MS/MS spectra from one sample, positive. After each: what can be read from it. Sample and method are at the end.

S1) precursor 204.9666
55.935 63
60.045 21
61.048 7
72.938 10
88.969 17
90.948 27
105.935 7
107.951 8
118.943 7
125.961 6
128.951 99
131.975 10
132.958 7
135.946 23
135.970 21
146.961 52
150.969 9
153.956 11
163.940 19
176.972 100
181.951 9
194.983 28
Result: Likely inorganic or metal-containing ion. RT 6.9 min.

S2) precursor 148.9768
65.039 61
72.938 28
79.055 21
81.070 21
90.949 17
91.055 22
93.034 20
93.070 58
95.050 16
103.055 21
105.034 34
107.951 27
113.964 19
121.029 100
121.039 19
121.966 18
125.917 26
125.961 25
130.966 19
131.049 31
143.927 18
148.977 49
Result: Likely inorganic or metal-containing ion. This scan alone may not settle the call. RT 6.9 min.

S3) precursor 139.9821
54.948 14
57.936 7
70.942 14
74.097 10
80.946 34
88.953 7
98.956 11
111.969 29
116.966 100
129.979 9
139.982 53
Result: Likely inorganic or metal-containing ion. RT 7.0 min.

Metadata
Species: Mus musculus
Acquired on: Q Exactive Plus
Extract: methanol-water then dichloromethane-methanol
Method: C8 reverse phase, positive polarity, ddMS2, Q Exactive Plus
Latitude and longitude as deposited: 35.19 N, 97.44 W
Material: plasma
Health: influenza
Treatment: influenza A virus infection
Study: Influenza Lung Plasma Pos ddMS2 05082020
